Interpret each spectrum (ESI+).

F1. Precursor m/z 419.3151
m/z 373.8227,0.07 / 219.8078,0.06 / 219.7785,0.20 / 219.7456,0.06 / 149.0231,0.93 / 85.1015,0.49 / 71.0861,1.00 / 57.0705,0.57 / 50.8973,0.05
Ion C26H43O4+, likely [M+H]+ of C26H42O4; structure open. Class: Benzene and substituted derivatives. RT = 143 s.
Ranked candidates for C26H42O4 [M+H]+: Diisononyl phthalate, CC(C)CCCCCCOC(=O)c1ccccc1C(=O)OCCCCCCC(C)C: 0.30; Bis(3,5,5-trimethylhexyl) phthalate, CC(CCOC(=O)c1ccccc1C(=O)OCCC(C)CC(C)(C)C)CC(C)(C)C: 0.05; bis(2,4-dimethylheptyl) benzene-1,2-dicarboxylate, CCCC(C)CC(C)COC(=O)c1ccccc1C(=O)OCC(C)CC(C)CCC: 0.03; something else: 0.62

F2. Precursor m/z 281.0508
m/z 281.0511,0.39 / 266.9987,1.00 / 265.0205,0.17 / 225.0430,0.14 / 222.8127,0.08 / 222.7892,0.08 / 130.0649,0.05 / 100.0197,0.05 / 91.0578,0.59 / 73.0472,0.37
Reads as siloxane background ion. RT = 145 s

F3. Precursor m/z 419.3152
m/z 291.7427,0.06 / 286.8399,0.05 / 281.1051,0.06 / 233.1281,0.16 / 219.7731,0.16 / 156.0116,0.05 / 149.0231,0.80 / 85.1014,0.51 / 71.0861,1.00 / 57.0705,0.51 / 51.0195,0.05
Ion C26H43O4+, likely [M+H]+ of C26H42O4; structure open. RT = 148 s.
Ranked candidates for C26H42O4 [M+H]+: Diisononyl phthalate, CC(C)CCCCCCOC(=O)c1ccccc1C(=O)OCCCCCCC(C)C: 0.30; Bis(3,5,5-trimethylhexyl) phthalate, CC(CCOC(=O)c1ccccc1C(=O)OCCC(C)CC(C)(C)C)CC(C)(C)C: 0.05; bis(2,4-dimethylheptyl) benzene-1,2-dicarboxylate, CCCC(C)CC(C)COC(=O)c1ccccc1C(=O)OCC(C)CC(C)CCC: 0.03; something else: 0.62

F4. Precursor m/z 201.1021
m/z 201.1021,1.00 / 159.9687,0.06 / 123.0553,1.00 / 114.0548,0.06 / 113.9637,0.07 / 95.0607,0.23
Neutral losses: C6H6 to 123.0553. Ion C12H13N2O+, likely [M+H]+ of C12H12N2O; structure open. RT = 150 s.
Ranked candidates for C12H12N2O [M+H]+: 3-benzyl-5-methyl-1H-pyrazin-2-one, Cc1c[nH]c(=O)c(Cc2ccccc2)n1: 0.13; 3-amino-4-benzyl-1H-pyridin-2-one, Nc1c(Cc2ccccc2)cc[nH]c1=O: 0.05; something else: 0.82

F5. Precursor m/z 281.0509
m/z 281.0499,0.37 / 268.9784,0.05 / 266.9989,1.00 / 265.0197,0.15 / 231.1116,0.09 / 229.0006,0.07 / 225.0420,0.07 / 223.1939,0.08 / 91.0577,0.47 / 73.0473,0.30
Reads as siloxane background ion. RT = 152 s

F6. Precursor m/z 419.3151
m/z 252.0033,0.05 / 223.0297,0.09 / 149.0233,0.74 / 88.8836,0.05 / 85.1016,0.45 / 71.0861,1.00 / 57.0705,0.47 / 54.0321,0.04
Main product ions: 149.0233 C8H5O3+, 85.1016 C6H13+, 71.0861 C5H11+, 57.0705 C4H9+. Ion C26H43O4+, likely [M+H]+ of C26H42O4; structure open. RT = 154 s.
Ranked candidates for C26H42O4 [M+H]+: Diisononyl phthalate, CC(C)CCCCCCOC(=O)c1ccccc1C(=O)OCCCCCCC(C)C: 0.30; Bis(3,5,5-trimethylhexyl) phthalate, CC(CCOC(=O)c1ccccc1C(=O)OCCC(C)CC(C)(C)C)CC(C)(C)C: 0.05; bis(2,4-dimethylheptyl) benzene-1,2-dicarboxylate, CCCC(C)CC(C)COC(=O)c1ccccc1C(=O)OCC(C)CC(C)CCC: 0.03; something else: 0.62

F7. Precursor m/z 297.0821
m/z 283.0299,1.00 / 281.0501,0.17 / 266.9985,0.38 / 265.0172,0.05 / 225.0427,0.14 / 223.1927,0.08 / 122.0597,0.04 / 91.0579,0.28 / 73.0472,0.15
Probably not a sample metabolite as such: iron adduct ion, FeC10H25O4S+. RT = 154 s

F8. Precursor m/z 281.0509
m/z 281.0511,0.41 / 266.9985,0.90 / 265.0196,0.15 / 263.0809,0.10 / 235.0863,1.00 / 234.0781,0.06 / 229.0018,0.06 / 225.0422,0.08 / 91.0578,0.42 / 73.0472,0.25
Reads as siloxane background ion. RT = 157 s

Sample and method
Species: Pseudomonas donghuensis
MS platform: Q Exactive HF
Study design: Non-targeted metabolomics compares Pseudomonas donghuensis SVBP6 wild type with a mutant strain, sampled at different growth phases, to find a fungistatic metabolite. Medium-only controls and blanks are included.
Run details: genotype: wild type; strain: SVBP6
Dataset: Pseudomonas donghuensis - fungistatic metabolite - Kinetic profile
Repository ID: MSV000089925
